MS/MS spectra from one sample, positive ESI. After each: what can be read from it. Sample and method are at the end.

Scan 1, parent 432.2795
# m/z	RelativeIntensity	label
87.0437	5	C4H7O2+
89.0593	82	C4H9O2+
107.0699	7	C4H11O3+
133.0856	100	C6H13O3+
177.1118	26	C8H17O4+
415.2527	5	C18H39O10+ loss of NH3
Interpretation: Likely Nonaethylene glycol, OCCOCCOCCOCCOCCOCCOCCOCCOCCO (C18H38O10, [M+NH4]+). Estimated probability 0.88. tR 3.4 min.
Possible structures for C18H38O10 [M+NH4]+ (probability): Nonaethylene glycol, OCCOCCOCCOCCOCCOCCOCCOCCOCCO (0.88); other (0.12)

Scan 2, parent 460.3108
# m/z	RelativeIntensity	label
87.0436	4	C4H7O2+
89.0593	75	C4H9O2+
107.0698	6	C4H11O3+
133.0856	100	C6H13O3+
177.1117	28	C8H17O4+
221.1375	4	C10H21O5+
415.2526	9	C18H39O10+ loss of C2H7N
Interpretation: [M+NH4]+ of C20H42O10; best candidate, uncertain: PEG-10EO, CCOCCOCCOCCOCCOCCOCCOCCOCCOCCO. Likely class: Organooxygen compounds. Estimated probability 0.55. tR 3.4 min.
Possible structures for C20H42O10 [M+NH4]+ (probability): PEG-10EO, CCOCCOCCOCCOCCOCCOCCOCCOCCOCCO (0.55); other (0.45)

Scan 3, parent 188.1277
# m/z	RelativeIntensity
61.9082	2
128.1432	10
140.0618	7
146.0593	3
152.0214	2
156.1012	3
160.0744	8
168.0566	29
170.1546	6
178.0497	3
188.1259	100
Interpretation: Ion formula probably C9H18NO3+. A better scan would help confirm this. tR 3.5 min.

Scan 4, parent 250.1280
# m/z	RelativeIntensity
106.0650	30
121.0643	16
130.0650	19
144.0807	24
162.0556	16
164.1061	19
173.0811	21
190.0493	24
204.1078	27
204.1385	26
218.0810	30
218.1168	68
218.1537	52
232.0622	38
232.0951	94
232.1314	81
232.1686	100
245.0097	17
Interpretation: Composition C10H20NO6+; not identified further. A better scan would help confirm this. tR 3.6 min.

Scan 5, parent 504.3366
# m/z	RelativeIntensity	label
87.0436	7	C4H7O2+
89.0593	81	C4H9O2+
107.0697	7	C4H11O3+
133.0856	100	C6H13O3+
177.1117	26	C8H17O4+
459.2794	4	C20H43O11+ loss of C2H7N
Interpretation: [M+NH4]+ of C22H46O11; best candidate, uncertain: CCOCCOCCOCCOCCOCCOCCOCCOCCOCCOCCO. Likely class: Organooxygen compounds. Estimated probability 0.64. tR 3.6 min.
Possible structures for C22H46O11 [M+NH4]+ (probability): CCOCCOCCOCCOCCOCCOCCOCCOCCOCCOCCO (0.64); OCCOCCOCCOCCOCCCCOCCOCCOCCOCCOCCO (0.03); other (0.33)

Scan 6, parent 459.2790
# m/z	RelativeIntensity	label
87.0437	7	C4H7O2+
89.0593	100	C4H9O2+
107.0699	9	C4H11O3+
133.0857	81	C6H13O3+
177.1119	14	C8H17O4+
Interpretation: [M+H]+ of C20H42O11; best candidate, uncertain: decaethylene glycol, OCCOCCOCCOCCOCCOCCOCCOCCOCCOCCO. Estimated probability 0.70. tR 3.6 min.
Possible structures for C20H42O11 [M+H]+ (probability): decaethylene glycol, OCCOCCOCCOCCOCCOCCOCCOCCOCCOCCO (0.70); other (0.30)

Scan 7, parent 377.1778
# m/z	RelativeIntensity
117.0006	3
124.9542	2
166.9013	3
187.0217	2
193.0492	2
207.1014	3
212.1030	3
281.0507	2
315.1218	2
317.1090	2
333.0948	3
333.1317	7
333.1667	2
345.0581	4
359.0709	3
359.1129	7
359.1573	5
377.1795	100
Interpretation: Ion formula probably C15H30NaO9+. Another ion of the same compound would help confirm this. tR 3.7 min.

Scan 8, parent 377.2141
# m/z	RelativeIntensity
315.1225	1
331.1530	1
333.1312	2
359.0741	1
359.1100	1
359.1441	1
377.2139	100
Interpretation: Ion formula probably C16H34NaO8+. Another ion of the same compound would help confirm this. tR 3.9 min.

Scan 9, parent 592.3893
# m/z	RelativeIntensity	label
87.0437	9	C4H7O2+
89.0593	97	C4H9O2+
107.0699	7	C4H11O3+
131.0700	5	C6H11O3+
133.0856	100	C6H13O3+
134.0890	5
177.1118	23	C8H17O4+
Interpretation: C26H58NO13+; most likely C26H54O13 as [M+NH4]+. No structure assigned. Likely class: Organooxygen compounds. Estimated probability 0.77. tR 4.0 min.
Possible structures for C26H54O13 [M+NH4]+ (probability): CCOCCOCCOCCOCCOCCOCCOCCOCCOCCOCCOCCOCCO (0.43); OCCOCCOCCOCCOCCOCCCCOCCOCCOCCOCCOCCOCCO (0.05); other (0.52)

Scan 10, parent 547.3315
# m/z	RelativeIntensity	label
87.0437	11	C4H7O2+
89.0593	100	C4H9O2+
107.0700	8	C4H11O3+
131.0700	4	C6H11O3+
133.0856	80	C6H13O3+
177.1118	13	C8H17O4+
Interpretation: Likely dodecaethylene glycol, OCCOCCOCCOCCOCCOCCOCCOCCOCCOCCOCCOCCO (C24H50O13, [M+H]+). Likely class: Organooxygen compounds. Estimated probability 0.84. tR 4.0 min.
Possible structures for C24H50O13 [M+H]+ (probability): dodecaethylene glycol, OCCOCCOCCOCCOCCOCCOCCOCCOCCOCCOCCOCCO (0.84); other (0.16)

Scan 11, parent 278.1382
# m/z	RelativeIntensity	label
246.1122	100	C14H16NO3+ loss of CH4O
247.1155	6
278.1382	29	C15H20NO4+ (precursor)
Interpretation: C15H20NO4+; most likely C15H19NO4 as [M+H]+. No structure assigned. Estimated probability 0.83. tR 4.0 min.

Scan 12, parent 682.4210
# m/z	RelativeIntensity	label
87.0435	9	C4H7O2+
89.0592	73	C4H9O2+
101.0592	10	C5H9O2+
107.0696	6	C4H11O3+
131.0697	4	C6H11O3+
133.0855	100	C6H13O3+
145.0853	9	C7H13O3+
177.1116	23	C8H17O4+
Interpretation: C29H64NO16+; most likely C29H60O16 as [M+NH4]+. No structure assigned. Estimated probability 0.79. tR 4.1 min.
Possible structures for C29H60O16 [M+NH4]+ (probability): OCCOCCOCCOCCOCCOCCOCCOCC(O)COCCOCCOCCOCCOCCOCCO (in silico) (0.09); COC(O)COCCOCCOCCOCCOCCOCCOCCOCCOCCOCCOCCOCCOCCO (0.05); OCCOCCOCCOCCOCCOCCOCC(O)CC(O)COCCOCCOCCOCCOCCOCCO (in silico) (0.03); other (0.83)

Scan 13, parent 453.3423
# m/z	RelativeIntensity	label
209.1642	8	C12H21N2O+
210.1480	10	C12H20NO2+
226.1907	5	C12H24N3O+
326.2794	5	C18H36N3O2+
336.2268	11	C18H30N3O3+
435.3313	43	C24H43N4O3+ loss of H2O
453.3416	100	C24H45N4O4+ (precursor)
Interpretation: [M+H]+ of C24H44N4O4; best candidate, uncertain: O=C1CCCCC(=O)NCCCCCCNC(=O)CCCCC(=O)NCCCCCCN1. Estimated probability 0.62. tR 4.2 min.
Possible structures for C24H44N4O4 [M+H]+ (probability): O=C1CCCCC(=O)NCCCCCCNC(=O)CCCCC(=O)NCCCCCCN1 (0.62); O=C1CCCCCNC(=O)CCCCCNC(=O)CCCCCNC(=O)CCCCCN1 (0.08); other (0.30)

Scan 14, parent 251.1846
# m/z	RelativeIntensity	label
57.0331	5	C3H5O+
59.0487	100	C3H7O+
117.0905	46	C6H13O2+
177.0902	5
187.1109	5
191.0697	7
191.1059	10
193.0846	5
205.0855	6
205.1216	12
215.1099	5
223.1368	4
233.0815	7
233.1217	18
251.1847	10	C12H27O5+ (precursor)
Interpretation: Tentatively Tetrapropylene glycol, CC(O)COC(C)COC(C)COC(C)CO or a related isomer (C12H26O5, [M+H]+). Likely class: Organooxygen compounds. Estimated probability 0.51. tR 4.2 min.
Possible structures for C12H26O5 [M+H]+ (probability): Tetrapropylene glycol, CC(O)COC(C)COC(C)COC(C)CO (0.26); CC(O)COCC(C)OC(C)COCC(C)O (0.11); other (0.63)

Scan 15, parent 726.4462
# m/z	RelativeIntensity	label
87.0435	9	C4H7O2+
89.0592	82	C4H9O2+
101.0589	9	C5H9O2+
107.0693	8	C4H11O3+
127.0744	5	C7H11O2+
131.0693	7	C6H11O3+
133.0854	100	C6H13O3+
145.0849	8	C7H13O3+
177.1116	19	C8H17O4+
256.8557	4
Interpretation: C31H68NO17+; most likely C31H64O17 as [M+NH4]+. No structure assigned. Likely class: Glycerolipids. Estimated probability 0.80. tR 4.2 min.
Possible structures for C31H64O17 [M+NH4]+ (probability): OCCOCCOCCOCCOCCOCCOCCOCC(O)COCCOCCOCCOCCOCCOCCOCCO (in silico) (0.07); OCCOCCOCCOCCOCCOCCOCCOCCOCC(O)COCCOCCOCCOCCOCCOCCO (in silico) (0.03); other (0.90)

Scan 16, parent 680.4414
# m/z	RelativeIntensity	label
87.0437	15	C4H7O2+
89.0593	100	C4H9O2+
107.0699	10	C4H11O3+
131.0699	6	C6H11O3+
133.0856	94	C6H13O3+
177.1119	20	C8H17O4+
Interpretation: C30H66NO15+; most likely C30H62O15 as [M+NH4]+. No structure assigned. Likely class: Organooxygen compounds. Estimated probability 0.87. tR 4.3 min.
Possible structures for C30H62O15 [M+NH4]+ (probability): CCOCCOCCOCCOCCOCCOCCOCCOCCOCCOCCOCCOCCOCCOCCO (0.43); OCCOCCOCCOCCOCCOCCOCCCCOCCOCCOCCOCCOCCOCCOCCO (0.17); other (0.40)

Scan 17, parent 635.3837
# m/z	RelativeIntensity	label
87.0437	16	C4H7O2+
89.0593	100	C4H9O2+
107.0702	7	C4H11O3+
130.0859	4
133.0856	71	C6H13O3+
177.1109	12	C8H17O4+
182.1900	7
Interpretation: Likely HO-PEG14-OH, OCCOCCOCCOCCOCCOCCOCCOCCOCCOCCOCCOCCOCCOCCO (C28H58O15, [M+H]+). Likely class: Organooxygen compounds. Estimated probability 0.81. tR 4.3 min.
Possible structures for C28H58O15 [M+H]+ (probability): HO-PEG14-OH, OCCOCCOCCOCCOCCOCCOCCOCCOCCOCCOCCOCCOCCOCCO (0.81); other (0.19)

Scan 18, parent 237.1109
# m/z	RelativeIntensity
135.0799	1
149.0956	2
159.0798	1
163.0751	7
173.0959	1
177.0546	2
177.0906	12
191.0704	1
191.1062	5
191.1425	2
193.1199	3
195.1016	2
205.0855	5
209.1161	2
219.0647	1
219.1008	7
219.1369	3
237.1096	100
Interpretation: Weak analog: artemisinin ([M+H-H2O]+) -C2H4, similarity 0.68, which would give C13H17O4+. Tentative formulas, best first: C13H17O4+ (score 0.88, explains 82%). If right, neutral C13H16O4, [M+H]+. Under C13H17O4+: fragment formulas: 219.1008 C13H15O3+, 209.1161 C12H17O3+, 205.0855 C12H13O3+, 195.1016 C11H15O3+, 191.1062 C12H15O2+, 191.0704 C11H11O3+, 177.0906 C11H13O2+, 177.0546 C10H9O3+, 173.0959 C12H13O+, 163.0751 C10H11O2+, 159.0798 C11H11O+, 149.0956 C10H13O+, 135.0799 C9H11O+. Mass differences fit H2O to 219.1008, CH4O to 205.0855, CH2O2 to 191.1062, C2H4O2 to 177.0906. tR 4.4 min.

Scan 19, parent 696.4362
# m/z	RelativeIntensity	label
87.0437	16	C4H7O2+
89.0593	100	C4H9O2+
107.0699	8	C4H11O3+
131.0701	6	C6H11O3+
133.0857	94	C6H13O3+
134.0890	4
177.1119	19	C8H17O4+
Interpretation: Likely HO-PEG15-OH, OCCOCCOCCOCCOCCOCCOCCOCCOCCOCCOCCOCCOCCOCCOCCO (C30H62O16, [M+NH4]+). Likely class: Organooxygen compounds. Estimated probability 0.89. tR 4.4 min.
Possible structures for C30H62O16 [M+NH4]+ (probability): HO-PEG15-OH, OCCOCCOCCOCCOCCOCCOCCOCCOCCOCCOCCOCCOCCOCCOCCO (0.89); other (0.11)

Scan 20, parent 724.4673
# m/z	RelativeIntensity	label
87.0436	18	C4H7O2+
89.0593	100	C4H9O2+
107.0699	10	C4H11O3+
131.0699	5	C6H11O3+
133.0856	90	C6H13O3+
177.1118	20	C8H17O4+
Interpretation: Ion formula probably C32H70NO16+. Estimated probability 0.59. tR 4.4 min.
Possible structures for C32H66O16 [M+NH4]+ (probability): OCCOCCOCCOCCOCCOCCOCCOCCCCOCCOCCOCCOCCOCCOCCOCCO (in silico) (0.11); CCOCCOCCOCCOCCOCCOCCOCCOCCOCCOCCOCCOCCOCCOCCOCCO (0.04); other (0.85)

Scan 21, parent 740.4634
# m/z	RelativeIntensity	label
87.0437	14	C4H7O2+
89.0593	100	C4H9O2+
107.0695	7	C4H11O3+
131.0693	5	C6H11O3+
133.0856	89	C6H13O3+
151.0964	5	C6H15O4+
175.0962	5	C8H15O4+
177.1119	14	C8H17O4+
Interpretation: Likely HO-PEG16-OH, OCCOCCOCCOCCOCCOCCOCCOCCOCCOCCOCCOCCOCCOCCOCCOCCO (C32H66O17, [M+NH4]+). Likely class: Organooxygen compounds. Estimated probability 0.84. tR 4.5 min.
Possible structures for C32H66O17 [M+NH4]+ (probability): HO-PEG16-OH, OCCOCCOCCOCCOCCOCCOCCOCCOCCOCCOCCOCCOCCOCCOCCOCCO (0.84); other (0.16)

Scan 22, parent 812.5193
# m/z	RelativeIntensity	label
87.0436	23	C4H7O2+
89.0592	100	C4H9O2+
107.0698	7	C4H11O3+
119.8868	4
131.0698	7	C6H11O3+
133.0856	90	C6H13O3+
177.1123	15	C8H17O4+
279.1588	4	C16H23O4+
298.2207	4
329.7246	5
Interpretation: C36H78NO18+; most likely C36H74O18 as [M+NH4]+. No structure assigned. Estimated probability 0.88. tR 4.6 min.
Possible structures for C36H74O18 [M+NH4]+ (probability): CCC(COCCOCCOCCOCCOCCO)(COCCOCCOCCOCCOCCO)COCCOCCOCCOCCOCCO (0.30); CCC(COCCOCCOCCOCCO)(COCCOCCOCCOCCO)COCCOCCOCCOCCOCCOCCOCCO (in silico) (0.05); CCC(CO)(COCCOCCOCCOCCOCCOCCOCCO)COCCOCCOCCOCCOCCOCCOCCOCCO (in silico) (0.04); other (0.61)

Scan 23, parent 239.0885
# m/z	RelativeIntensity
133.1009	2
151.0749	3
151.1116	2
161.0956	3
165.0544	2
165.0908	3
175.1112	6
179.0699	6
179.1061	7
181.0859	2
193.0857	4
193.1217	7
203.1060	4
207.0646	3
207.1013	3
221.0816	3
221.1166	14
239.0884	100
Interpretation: Ion formula probably C10H16NaO5+. This spectrum alone may not be enough to confirm it. tR 4.7 min.

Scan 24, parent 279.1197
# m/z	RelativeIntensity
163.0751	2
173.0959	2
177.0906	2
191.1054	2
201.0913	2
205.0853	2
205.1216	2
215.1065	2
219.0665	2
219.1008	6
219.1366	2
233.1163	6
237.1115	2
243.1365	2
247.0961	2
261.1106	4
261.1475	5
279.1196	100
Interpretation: Unknown. tR 4.7 min.

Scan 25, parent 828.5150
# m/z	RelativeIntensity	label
54.0395	5
57.0645	5
87.0435	21	C4H7O2+
88.0555	4
89.0592	100	C4H9O2+
112.8698	5
117.0915	7	C6H13O2+
131.0699	7	C6H11O3+
133.0856	86	C6H13O3+
164.8077	4
177.1124	15	C8H17O4+
229.1297	7
378.7290	5
404.0078	5
427.2730	5
550.9724	5
570.9924	5
583.1351	5
Interpretation: [M+NH4]+ of C36H74O19; best candidate, uncertain: OCCOCCOCCOCCOCCOCCOCCOCCOCCOCCOCCOCCOCCOCCOCCOCCOCCOCCO. Likely class: Organooxygen compounds. Estimated probability 0.67. tR 4.8 min.
Possible structures for C36H74O19 [M+NH4]+ (probability): OCCOCCOCCOCCOCCOCCOCCOCCOCCOCCOCCOCCOCCOCCOCCOCCOCCOCCO (0.67); other (0.33)

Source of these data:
Source given for the study: environmental samples
Instrument: LTQ Orbitrap Elite
Sample: site: Border Field; method: LC-MS/MS positive mode, LTQ Orbitrap Elite; latitude and longitude as deposited: 32.54 N, 117.12 W; material: aerosol; setting: coastal air
Project: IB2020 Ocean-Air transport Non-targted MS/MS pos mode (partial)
